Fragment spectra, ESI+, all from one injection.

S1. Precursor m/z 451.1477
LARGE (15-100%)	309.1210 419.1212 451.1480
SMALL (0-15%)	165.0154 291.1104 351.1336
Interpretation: Tentative composition C22H24N2NaO7+. tR 515 s.
Assigned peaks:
  m/z 451.1480 precursor
  m/z 419.1212 C21H20N2NaO6+
  m/z 351.1336 C20H19N2O4+
  m/z 309.1210 C16H18N2NaO3+
  m/z 291.1104 C16H16N2NaO2+
  m/z 165.0154 C6H6NaO4+

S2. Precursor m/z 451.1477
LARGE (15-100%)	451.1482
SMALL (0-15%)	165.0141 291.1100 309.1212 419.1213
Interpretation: Tentative composition C22H24N2NaO7+. tR 518 s.
Assigned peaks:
  m/z 451.1482 precursor
  m/z 419.1213 C21H20N2NaO6+
  m/z 291.1100 C16H16N2NaO2+
  m/z 165.0141 C3H5N2O6+

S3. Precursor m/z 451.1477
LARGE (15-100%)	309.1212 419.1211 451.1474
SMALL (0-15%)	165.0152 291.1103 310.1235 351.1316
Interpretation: Tentative composition C22H24N2NaO7+. tR 518 s.
Assigned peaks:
  m/z 451.1474 precursor
  m/z 419.1211 C21H20N2NaO6+
  m/z 291.1103 C16H16N2NaO2+

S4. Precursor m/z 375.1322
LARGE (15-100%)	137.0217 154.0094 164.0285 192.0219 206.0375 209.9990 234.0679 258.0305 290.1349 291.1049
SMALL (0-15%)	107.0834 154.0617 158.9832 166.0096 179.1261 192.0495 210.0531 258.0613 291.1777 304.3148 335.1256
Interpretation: Composition C20H20N2NaO4+; not identified further. This ion alone may not settle the call. tR 518 s.

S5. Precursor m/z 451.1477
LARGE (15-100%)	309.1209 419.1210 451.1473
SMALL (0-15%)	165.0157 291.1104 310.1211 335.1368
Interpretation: Tentative composition C22H24N2NaO7+. tR 519 s.
Assigned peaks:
  m/z 451.1473 precursor
  m/z 419.1210 C21H20N2NaO6+
  m/z 309.1209 C16H18N2NaO3+
  m/z 291.1104 C16H16N2NaO2+
  m/z 165.0157 C6H6NaO4+

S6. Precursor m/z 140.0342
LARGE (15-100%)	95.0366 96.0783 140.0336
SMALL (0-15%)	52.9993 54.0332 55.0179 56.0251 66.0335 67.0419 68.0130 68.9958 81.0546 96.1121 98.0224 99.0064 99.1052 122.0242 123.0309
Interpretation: Likely formula C6H5NO3 ([M+H]+, ion C6H6NO3+). A better scan would help confirm this. tR 520 s.
Assigned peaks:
  m/z 140.0336 precursor
  m/z 123.0309 C6H5NO2+•
  m/z 122.0242 C6H4NO2+
  m/z 99.0064 C4H3O3+
  m/z 98.0224 C4H4NO2+
  m/z 95.0366 C5H5NO+•
  m/z 68.0130 C3H2NO+
  m/z 66.0335 C4H4N+
  m/z 55.0179 C3H3O+
  m/z 54.0332 C3H4N+

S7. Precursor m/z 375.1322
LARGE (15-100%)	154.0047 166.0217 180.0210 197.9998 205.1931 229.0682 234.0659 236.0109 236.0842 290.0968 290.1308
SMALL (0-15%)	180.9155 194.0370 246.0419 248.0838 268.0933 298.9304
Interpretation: Tentative composition C20H20N2NaO4+. This ion alone may not settle the call. tR 521 s.

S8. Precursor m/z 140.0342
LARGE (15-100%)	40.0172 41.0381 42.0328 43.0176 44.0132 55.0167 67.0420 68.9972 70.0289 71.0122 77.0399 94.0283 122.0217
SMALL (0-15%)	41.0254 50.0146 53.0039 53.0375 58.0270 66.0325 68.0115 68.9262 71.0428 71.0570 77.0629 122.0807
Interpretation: Likely formula C6H5NO3 ([M+H]+, ion C6H6NO3+). tR 522 s.
Assigned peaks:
  m/z 94.0283 C5H4NO+
  m/z 71.0122 C3H3O2+
  m/z 70.0289 C3H4NO+
  m/z 68.9972 C3HO2+
  m/z 53.0375 C4H5+
  m/z 50.0146 C4H2+•
  m/z 44.0132 CH2NO+
  m/z 43.0176 C2H3O+
  m/z 42.0328 C2H4N+
  m/z 41.0381 C3H5+
  m/z 40.0172 C2H2N+
Ranked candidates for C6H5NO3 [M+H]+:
  2-oxo-1H-pyridine-3-carboxylic acid, O=C(O)c1ccc[nH]c1=O: 0.10
  NC=C1C(=O)C=COC1=O (in silico): 0.03
  something else: 0.87

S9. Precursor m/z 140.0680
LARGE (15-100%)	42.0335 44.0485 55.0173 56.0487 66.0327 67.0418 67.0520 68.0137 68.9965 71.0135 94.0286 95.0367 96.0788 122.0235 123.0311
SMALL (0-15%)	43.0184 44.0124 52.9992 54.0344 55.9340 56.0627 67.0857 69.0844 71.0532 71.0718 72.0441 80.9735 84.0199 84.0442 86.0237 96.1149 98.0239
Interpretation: Tentative composition C5H11NNaO2+. A better scan would help confirm this. tR 524 s.
Assigned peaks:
  m/z 96.0788 C4H11NNa+
  m/z 84.0442 C4H6NO+
  m/z 72.0441 C3H6NO+
  m/z 71.0135 C3H3O2+
  m/z 66.0327 C4H4N+
  m/z 56.0487 C3H6N+
  m/z 55.0173 C3H3O+
  m/z 54.0344 C3H4N+
  m/z 52.9992 CH2NaO+
  m/z 44.0485 C2H6N+
  m/z 44.0124 CH2NO+
  m/z 42.0335 C2H4N+
Ranked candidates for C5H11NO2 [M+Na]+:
  VALINE, CC(C)C(N)C(=O)O: 0.24
  something else: 0.76

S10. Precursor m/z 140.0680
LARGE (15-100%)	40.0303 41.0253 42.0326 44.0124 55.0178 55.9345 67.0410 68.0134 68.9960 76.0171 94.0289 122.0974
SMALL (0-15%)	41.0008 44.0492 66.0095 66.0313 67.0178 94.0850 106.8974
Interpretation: Tentative composition C5H11NNaO2+. A better scan would help confirm this. tR 524 s.

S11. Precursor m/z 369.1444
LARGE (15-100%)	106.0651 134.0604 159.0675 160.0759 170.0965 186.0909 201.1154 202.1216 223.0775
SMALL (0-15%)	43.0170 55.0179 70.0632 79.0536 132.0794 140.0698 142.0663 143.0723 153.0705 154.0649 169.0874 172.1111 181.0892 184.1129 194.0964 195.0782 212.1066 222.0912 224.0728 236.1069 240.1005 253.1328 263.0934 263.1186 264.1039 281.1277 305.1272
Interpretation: Likely formula C20H20N2O5 ([M+H]+, ion C20H21N2O5+). tR 525 s.
Assigned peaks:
  m/z 305.1272 C19H17N2O2+
  m/z 281.1277 C17H17N2O2+
  m/z 253.1328 C16H17N2O+
  m/z 240.1005 C15H14NO2+
  m/z 236.1069 C16H14NO+
  m/z 222.0912 C15H12NO+
  m/z 212.1066 C14H14NO+
  m/z 202.1216 C13H16NO+
  m/z 194.0964 C14H12N+
  m/z 186.0909 C12H12NO+
  m/z 172.1111 C12H14N+
  m/z 170.0965 C12H12N+
  m/z 169.0874 C12H11N+•
  m/z 160.0759 C10H10NO+
  m/z 159.0675 C10H9NO+•
  m/z 154.0649 C11H8N+
  m/z 140.0698 C7H10NO2+
  m/z 134.0604 C8H8NO+
  m/z 132.0794 C9H10N+
  m/z 106.0651 C7H8N+
  m/z 79.0536 C6H7+
  m/z 55.0179 C3H3O+
  m/z 43.0170 C2H3O+

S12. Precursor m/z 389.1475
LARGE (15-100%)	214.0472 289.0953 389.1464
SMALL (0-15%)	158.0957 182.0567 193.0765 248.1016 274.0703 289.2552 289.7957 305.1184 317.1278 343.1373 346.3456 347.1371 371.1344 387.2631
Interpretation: Likely formula C21H22N2O4 ([M+Na]+, ion C21H22N2NaO4+). This ion alone may not settle the call. tR 537 s.
Assigned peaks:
  m/z 389.1464 precursor
  m/z 371.1344 C21H20N2NaO3+
  m/z 317.1278 C20H17N2O2+
  m/z 289.0953 C18H13N2O2+
  m/z 274.0703 C15H11N2NaO2+•
  m/z 248.1016 C12H17NaO4+•
  m/z 214.0472 C10H9NNaO3+
  m/z 182.0567 C10H9NNaO+
  m/z 158.0957 C11H12N+

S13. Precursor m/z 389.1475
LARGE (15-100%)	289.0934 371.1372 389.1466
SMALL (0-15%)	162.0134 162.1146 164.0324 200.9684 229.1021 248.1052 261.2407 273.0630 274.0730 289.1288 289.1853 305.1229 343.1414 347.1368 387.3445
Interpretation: Likely formula C21H22N2O4 ([M+Na]+, ion C21H22N2NaO4+). This ion alone may not settle the call. tR 541 s.
Assigned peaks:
  m/z 389.1466 precursor
  m/z 343.1414 C20H20N2NaO2+
  m/z 289.0934 C16H14N2NaO2+
  m/z 273.0630 C15H10N2NaO2+
  m/z 248.1052 C17H14NO+

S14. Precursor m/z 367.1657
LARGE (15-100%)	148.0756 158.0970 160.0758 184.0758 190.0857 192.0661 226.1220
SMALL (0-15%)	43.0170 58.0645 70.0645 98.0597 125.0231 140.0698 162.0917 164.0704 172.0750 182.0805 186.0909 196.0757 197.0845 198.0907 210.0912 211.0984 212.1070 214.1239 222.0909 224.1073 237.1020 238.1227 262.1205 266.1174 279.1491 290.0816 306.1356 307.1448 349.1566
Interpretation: Mass differences fit C2H4O2 to 307.1448. Small ions: 98.0597 C5H8NO+, 43.0170 C2H3O+. tR 545 s.

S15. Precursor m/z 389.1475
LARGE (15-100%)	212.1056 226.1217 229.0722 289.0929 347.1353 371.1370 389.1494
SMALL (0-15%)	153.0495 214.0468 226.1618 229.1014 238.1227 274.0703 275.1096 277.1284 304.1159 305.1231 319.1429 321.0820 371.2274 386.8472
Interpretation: Mass differences fit H2O to 371.1370, C2H2O to 347.1353. tR 546 s.

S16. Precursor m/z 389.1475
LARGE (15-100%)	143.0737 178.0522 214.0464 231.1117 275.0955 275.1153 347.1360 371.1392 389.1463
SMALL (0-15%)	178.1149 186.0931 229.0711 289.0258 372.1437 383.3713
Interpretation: Likely formula C21H22N2O4 ([M+Na]+, ion C21H22N2NaO4+). This ion alone may not settle the call. tR 548 s.
Assigned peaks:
  m/z 389.1463 precursor
  m/z 347.1360 C19H20N2NaO3+
  m/z 275.1153 C16H16N2NaO+
  m/z 231.1117 C13H15N2O2+
  m/z 229.0711 C11H12NNaO3+•
  m/z 214.0464 C10H9NNaO3+

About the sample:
Source: Aspergillus section Flavi
MS platform: Agilent Quadrupole Time-of-Flight LC/MS
Extract: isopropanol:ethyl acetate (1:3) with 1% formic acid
Time: 7 days
Material: agar culture plugs
Medium: Czapek yeast agar (CYA)
Study: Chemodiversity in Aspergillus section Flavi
